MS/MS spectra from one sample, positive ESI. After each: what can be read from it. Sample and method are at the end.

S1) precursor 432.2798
85.0289 (8, C4H5O2+), 87.0446 (7, C4H7O2+), 89.0602 (100, C4H9O2+ (piece *CCOCCO)), 90.0634 (5), 97.0288 (3), 127.0389 (4), 133.0859 (73, C6H13O3+ (piece *CCOCCOCCO)), 134.0891 (6), 145.0493 (6, C6H9O4+), 151.0388 (5, C8H7O3+), 177.1119 (22, C8H17O4+ (piece *CCOCCOCCOCCO)), 221.1379 (4), 303.0859 (9), 415.2530 (19, C18H39O10+ loss of NH3), 416.2569 (5)
Annotation: Likely Nonaethylene glycol, OCCOCCOCCOCCOCCOCCOCCOCCOCCO (C18H38O10, [M+NH4]+). Class: Organooxygen compounds. It comes off at 2.2 min.
Ranked candidates for C18H38O10 [M+NH4]+: Nonaethylene glycol, OCCOCCOCCOCCOCCOCCOCCOCCOCCO, p=86%; something else, p=14%

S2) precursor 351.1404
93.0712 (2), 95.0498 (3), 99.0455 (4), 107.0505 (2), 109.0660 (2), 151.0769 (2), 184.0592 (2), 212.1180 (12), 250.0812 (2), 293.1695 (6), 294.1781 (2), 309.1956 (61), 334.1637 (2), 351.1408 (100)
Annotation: Ion formula C16H24NaO7+; adduct and structure open. Another ion of the same compound would help confirm this. It comes off at 2.2 min.

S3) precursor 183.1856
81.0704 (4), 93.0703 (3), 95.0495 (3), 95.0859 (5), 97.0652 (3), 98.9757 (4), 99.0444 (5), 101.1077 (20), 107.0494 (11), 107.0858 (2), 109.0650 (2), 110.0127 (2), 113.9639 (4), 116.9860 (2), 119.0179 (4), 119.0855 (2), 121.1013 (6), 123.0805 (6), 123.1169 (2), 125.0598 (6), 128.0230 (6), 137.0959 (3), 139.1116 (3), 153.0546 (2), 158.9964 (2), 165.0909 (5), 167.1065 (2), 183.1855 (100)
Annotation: Ion C11H23N2+, likely [M+H]+ of C11H22N2; structure open. It comes off at 2.2 min.

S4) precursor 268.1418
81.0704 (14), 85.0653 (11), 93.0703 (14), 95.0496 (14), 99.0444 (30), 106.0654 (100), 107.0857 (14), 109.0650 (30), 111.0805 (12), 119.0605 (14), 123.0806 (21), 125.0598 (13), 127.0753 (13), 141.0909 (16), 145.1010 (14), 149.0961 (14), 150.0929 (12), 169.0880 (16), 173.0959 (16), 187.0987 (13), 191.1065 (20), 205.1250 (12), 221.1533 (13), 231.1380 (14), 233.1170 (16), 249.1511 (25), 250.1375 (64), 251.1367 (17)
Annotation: Fragments with one fitting formula: 149.0961 C10H13O+, 145.1010 C11H13+, 123.0806 C8H11O+, 119.0605 C7H7N2+, 111.0805 C7H11O+, 109.0650 C7H9O+, 107.0857 C8H11+, 106.0654 C7H8N+, 95.0496 C6H7O+, 93.0703 C7H9+, 85.0653 C5H9O+, 81.0704 C6H9+. It comes off at 2.2 min.

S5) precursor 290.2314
81.0712 (6), 83.0497 (9, C5H7O+), 93.0713 (9), 95.0496 (7, C6H7O+), 98.0970 (7, C6H12N+), 99.0444 (12, C5H7O2+), 107.0871 (6), 109.0650 (7, C7H9O+), 109.1027 (6), 111.0820 (6), 123.0442 (30, C7H7O2+), 123.0805 (7, C8H11O+), 125.0977 (6), 127.0754 (37, C7H11O2+), 133.1013 (9, C10H13+), 135.0821 (7), 139.0389 (52), 147.0439 (10), 153.0909 (12, C9H13O2+), 165.0552 (11), 169.0865 (6), 191.1454 (5), 209.1567 (19), 237.1121 (7), 245.1202 (8), 272.2216 (35, C15H30NO3+ loss of H2O), 273.2256 (9), 290.2324 (100, precursor)
Annotation: Ion formula probably C15H32NO4+. This scan alone may not settle the call. It comes off at 2.2 min.

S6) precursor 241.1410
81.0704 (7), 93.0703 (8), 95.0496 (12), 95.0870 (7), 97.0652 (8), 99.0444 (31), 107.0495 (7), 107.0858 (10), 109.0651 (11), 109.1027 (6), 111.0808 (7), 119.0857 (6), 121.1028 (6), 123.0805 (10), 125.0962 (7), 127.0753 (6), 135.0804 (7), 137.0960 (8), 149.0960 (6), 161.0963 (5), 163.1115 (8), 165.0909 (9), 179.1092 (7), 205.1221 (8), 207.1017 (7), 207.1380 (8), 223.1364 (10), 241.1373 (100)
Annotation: Formula candidates: C11H22NaO4+ (77% of fragment height). It comes off at 2.2 min.

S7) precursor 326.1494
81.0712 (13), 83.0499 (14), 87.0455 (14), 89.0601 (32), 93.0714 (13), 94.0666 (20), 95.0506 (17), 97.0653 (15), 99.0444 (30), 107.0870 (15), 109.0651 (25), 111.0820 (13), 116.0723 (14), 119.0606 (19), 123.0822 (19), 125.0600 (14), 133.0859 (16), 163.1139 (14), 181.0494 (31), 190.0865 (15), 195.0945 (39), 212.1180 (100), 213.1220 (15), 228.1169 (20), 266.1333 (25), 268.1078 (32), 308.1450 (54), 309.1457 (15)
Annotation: Fragments with one fitting formula: 133.0859 C6H13O3+, 125.0600 C7H9O2+, 119.0606 C7H7N2+, 109.0651 C7H9O+, 99.0444 C5H7O2+, 97.0653 C6H9O+, 89.0601 C4H9O2+, 83.0499 C5H7O+. Possible markers: 133.0859 (polyethylene glycol unit), 89.0601 (polyethylene glycol unit). It comes off at 2.2 min.

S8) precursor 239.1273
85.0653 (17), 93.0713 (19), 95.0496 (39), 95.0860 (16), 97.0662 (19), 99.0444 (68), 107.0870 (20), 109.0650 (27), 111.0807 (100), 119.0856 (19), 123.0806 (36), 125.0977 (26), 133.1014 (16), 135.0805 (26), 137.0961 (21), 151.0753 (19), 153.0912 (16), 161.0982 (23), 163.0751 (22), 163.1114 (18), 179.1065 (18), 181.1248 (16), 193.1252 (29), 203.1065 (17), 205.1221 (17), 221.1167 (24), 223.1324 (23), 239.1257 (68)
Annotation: Losses from the precursor: H2O to 221.1167, 2 H2O to 203.1065, C2H4O2 to 179.1065. Formula candidates: C13H19O4+ (73% of fragment height). Top candidate: [M+H]+ of C13H18O4. Under C13H19O4+: assigned ions: 221.1167 C13H17O3+, 203.1065 C13H15O2+, 179.1065 C11H15O2+, 163.1114 C11H15O+, 163.0751 C10H11O2+, 153.0912 C9H13O2+, 151.0753 C9H11O2+, 137.0961 C9H13O+, 135.0805 C9H11O+, 133.1014 C10H13+, 123.0806 C8H11O+, 119.0856 C9H11+, 111.0807 C7H11O+, 109.0650 C7H9O+, 99.0444 C5H7O2+, 95.0860 C7H11+, 95.0496 C6H7O+, 85.0653 C5H9O+. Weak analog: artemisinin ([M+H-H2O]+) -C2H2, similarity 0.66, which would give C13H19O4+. It comes off at 2.2 min.

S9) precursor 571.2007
167.0701 (8, C9H11O3+), 181.0494 (100, C9H9O4+), 181.0880 (4), 182.0528 (12), 189.0911 (4), 199.0598 (3), 212.1186 (4), 219.1015 (31, C13H15O3+), 220.1049 (7), 319.1182 (3)
Annotation: Ion C26H35O14+, likely [M+H]+ of C26H34O14; structure open. It comes off at 2.3 min.

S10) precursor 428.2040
86.0969 (15, C5H12N+), 87.0444 (4), 104.1073 (83, C5H14NO+), 105.1106 (6), 124.9999 (5, C2H6O4P+), 184.0732 (100, C5H15NO4P+), 185.0769 (6), 219.1016 (4), 233.1168 (6, C14H17O3+), 251.1280 (5, C14H19O4+), 410.1934 (7, C17H33NO8P+ loss of H2O), 428.2043 (24, precursor)
Annotation: Probably LPC 9:1;O2, C17H34NO9P, as [M+H]+. It comes off at 2.3 min.

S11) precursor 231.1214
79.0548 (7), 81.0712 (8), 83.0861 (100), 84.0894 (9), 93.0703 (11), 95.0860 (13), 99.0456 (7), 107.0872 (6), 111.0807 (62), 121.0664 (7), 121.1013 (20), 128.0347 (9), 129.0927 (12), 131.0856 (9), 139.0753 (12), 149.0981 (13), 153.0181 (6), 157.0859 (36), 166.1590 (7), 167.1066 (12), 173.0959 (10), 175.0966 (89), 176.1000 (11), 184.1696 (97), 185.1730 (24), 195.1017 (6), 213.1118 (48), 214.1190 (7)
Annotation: Losses from the precursor: H2O to 213.1118, CH2O2 + H2O to 167.1066. Fragments with one fitting formula: 157.0859 C8H13O3+, 131.0856 C10H11+, 111.0807 C7H11O+, 95.0860 C7H11+, 93.0703 C7H9+, 83.0861 C6H11+, 79.0548 C6H7+. It comes off at 2.3 min.

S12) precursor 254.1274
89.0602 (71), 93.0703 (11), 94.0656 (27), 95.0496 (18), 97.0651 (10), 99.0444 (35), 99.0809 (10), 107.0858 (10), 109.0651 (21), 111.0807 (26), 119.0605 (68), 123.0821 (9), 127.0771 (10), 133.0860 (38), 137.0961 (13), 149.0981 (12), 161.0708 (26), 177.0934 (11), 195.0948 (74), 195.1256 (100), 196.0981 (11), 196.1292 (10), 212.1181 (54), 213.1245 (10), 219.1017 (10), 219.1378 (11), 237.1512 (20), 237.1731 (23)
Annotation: Losses from the precursor: C2H2O to 212.1181. Fragments with one fitting formula: 137.0961 C9H13O+, 133.0860 C6H13O3+, 119.0605 C7H7N2+, 111.0807 C7H11O+, 109.0651 C7H9O+, 107.0858 C8H11+, 99.0809 C6H11O+, 97.0651 C6H9O+, 95.0496 C6H7O+, 94.0656 C6H8N+, 93.0703 C7H9+, 89.0602 C4H9O2+. Possible markers: 133.0860 (polyethylene glycol unit), 89.0602 (polyethylene glycol unit). It comes off at 2.3 min.

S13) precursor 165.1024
79.0548 (5, C6H7+ loss of C3H6N2O), 81.0704 (5, C6H9+ loss of C3H4N2O), 84.9602 (19), 91.0546 (4, C7H7+ loss of C2H6N2O), 93.0703 (7, C7H9+ loss of C2H4N2O), 95.0496 (4, C6H7O+ loss of C3H6N2), 95.0860 (4, C7H11+ loss of C2H2N2O), 97.0662 (2), 102.9706 (5), 105.0702 (5, C8H9+ loss of CH4N2O), 107.0496 (3, C7H7O+ loss of C2H6N2), 107.0858 (30, C8H11+ loss of CH2N2O), 109.0651 (16, C7H9O+ loss of C2H4N2), 119.0856 (6), 120.0446 (7, C7H6NO+ loss of C2H7N), 120.9809 (2), 121.0650 (3, C8H9O+ loss of CH4N2), 121.1013 (11), 123.0445 (3), 123.0806 (7, C8H11O+ loss of CH2N2), 125.0963 (2, C8H13O+ loss of CN2), 131.0872 (4), 137.0960 (3), 147.0443 (2), 147.0805 (4), 149.0597 (2), 149.0960 (29), 165.1023 (100, precursor)
Annotation: Ion C9H13N2O+, likely [M+H]+ of C9H12N2O; structure open. It comes off at 2.3 min.
Ranked candidates for C9H12N2O [M+H]+: Fenuron, CN(C)C(=O)Nc1ccccc1, p=14%; something else, p=86%

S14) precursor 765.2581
86.0511 (1), 97.9202 (1), 123.0446 (1, C7H7O2+), 150.8741 (1), 167.0714 (2, C9H11O3+), 181.0514 (3), 185.0441 (2, C8H9O5+), 185.1095 (1), 219.1036 (2), 222.2065 (1), 249.1119 (14, C14H17O4+), 250.1192 (1), 440.1478 (2), 441.1578 (3, C15H30NaO13+), 573.1866 (1), 602.2051 (2), 603.2039 (23, C28H36NaO13+), 604.2182 (7), 605.2220 (2), 765.2573 (100, precursor)
Annotation: Likely Eleutheroside E, COc1cc(C2OCC3C(c4cc(OC)c(OC5OC(CO)C(O)C(O)C5O)c(OC)c4)OCC23)cc(OC)c1OC1OC(CO)C(O)C(O)C1O or a close isomer (C34H46O18, [M+Na]+). Class: Lignan glycosides. It comes off at 2.3 min.
Ranked candidates for C34H46O18 [M+Na]+: Eleutheroside E, COc1cc(C2OCC3C(c4cc(OC)c(OC5OC(CO)C(O)C(O)C5O)c(OC)c4)OCC23)cc(OC)c1OC1OC(CO)C(O)C(O)C1O, p=82%; something else, p=18%

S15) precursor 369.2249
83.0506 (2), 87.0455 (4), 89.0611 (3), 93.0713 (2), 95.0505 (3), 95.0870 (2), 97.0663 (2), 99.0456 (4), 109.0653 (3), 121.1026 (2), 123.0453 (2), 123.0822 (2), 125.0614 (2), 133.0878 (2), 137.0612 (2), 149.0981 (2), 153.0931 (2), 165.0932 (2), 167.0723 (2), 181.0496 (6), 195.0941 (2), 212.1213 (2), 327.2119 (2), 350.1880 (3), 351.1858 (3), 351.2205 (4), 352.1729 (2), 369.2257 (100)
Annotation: Fragments with one fitting formula: 109.0653 C7H9O+. It comes off at 2.3 min.

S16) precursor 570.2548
181.0494 (7, C9H9O4+), 189.0908 (10, C12H13O2+), 201.0908 (3), 219.0814 (6, C16H11O+), 219.1014 (100, C13H15O3+), 220.1047 (15)
Annotation: Tentatively 5'-Methoxyisolariciresinol 3alpha-O-beta-glucopyranoside, COc1cc2c(cc1O)C(c1cc(OC)c(O)c(OC)c1)C(COC1OC(CO)C(O)C(O)C1O)C(CO)C2 or a related isomer (C27H36O12, [M+NH4]+). Class: Lignan glycosides. It comes off at 2.3 min.
Ranked candidates for C27H36O12 [M+NH4]+: 5'-Methoxyisolariciresinol 3alpha-O-beta-glucopyranoside, COc1cc2c(cc1O)C(c1cc(OC)c(O)c(OC)c1)C(COC1OC(CO)C(O)C(O)C1O)C(CO)C2, p=18%; Lyoniside, COc1cc(C2c3c(cc(OC)c(O)c3OC)CC(CO)C2COC2OCC(O)C(O)C2O)cc(OC)c1O, p=13%; something else, p=69%

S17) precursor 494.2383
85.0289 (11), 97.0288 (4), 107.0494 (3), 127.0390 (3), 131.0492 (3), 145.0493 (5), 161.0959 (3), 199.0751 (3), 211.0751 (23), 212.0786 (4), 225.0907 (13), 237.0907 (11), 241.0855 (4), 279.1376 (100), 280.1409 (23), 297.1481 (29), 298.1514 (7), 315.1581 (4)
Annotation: Ion C25H36NO9+, likely [M+NH4]+ of C25H32O9; structure open. It comes off at 2.4 min.

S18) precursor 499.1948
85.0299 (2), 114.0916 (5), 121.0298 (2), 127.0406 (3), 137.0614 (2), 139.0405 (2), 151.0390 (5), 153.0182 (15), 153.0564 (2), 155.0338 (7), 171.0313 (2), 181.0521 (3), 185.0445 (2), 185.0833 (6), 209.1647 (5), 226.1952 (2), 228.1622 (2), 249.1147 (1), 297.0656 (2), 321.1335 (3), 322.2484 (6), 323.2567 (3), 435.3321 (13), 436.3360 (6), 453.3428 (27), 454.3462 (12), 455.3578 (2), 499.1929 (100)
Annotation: Ion formula C25H32NaO9+; adduct and structure open. Another ion of the same compound would help confirm this. It comes off at 2.4 min.

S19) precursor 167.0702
79.0547 (8, C6H7+ loss of C3H4O3), 81.0704 (9, C6H9+ loss of C3H2O3), 84.9602 (33), 91.0548 (4, C7H7+ loss of C2H4O3), 93.0703 (9, C7H9+ loss of C2H2O3), 95.0496 (4, C6H7O+ loss of C3H4O2), 95.0859 (7, C7H11+ loss of C2O3), 97.0652 (4, C6H9O+ loss of C3H2O2), 102.9706 (8), 105.0702 (4, C8H9+ loss of CH2O3), 107.0858 (27), 109.0289 (4, C6H5O2+ loss of C3H6O), 109.0651 (18, C7H9O+ loss of C2H2O2), 111.0443 (17, C6H7O2+ loss of C3H4O), 113.0236 (5, C5H5O3+ loss of C4H6), 120.9809 (4), 121.1013 (11), 123.0443 (8, C7H7O2+ loss of C2H4O), 123.0805 (7, C8H11O+ loss of CO2), 123.1170 (4), 125.0599 (12, C7H9O2+ loss of C2H2O), 125.0962 (5), 131.0855 (4), 141.0546 (10, C7H9O3+ loss of C2H2), 149.0597 (5, C9H9O2+ loss of H2O), 149.0961 (15), 151.0391 (4, C8H7O3+ loss of CH4), 167.0702 (100, precursor)
Annotation: Ion formula C9H11O3+; adduct and structure open. It comes off at 2.4 min.

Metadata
Species named by the depositors: Bike
Acquired on: Q Exactive
Preparation in this study: Surfaces swabbed with prewashed 50% ethanol swabs; data-dependent MS/MS on a Q Exactive.
Study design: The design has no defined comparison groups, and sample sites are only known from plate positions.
Run details: material: swab of bike, helmet or lock surface; setting: bike and helmet surfaces; extract: 50% ethanol swab
Title: Wide MS Course Human Habitat Group 1
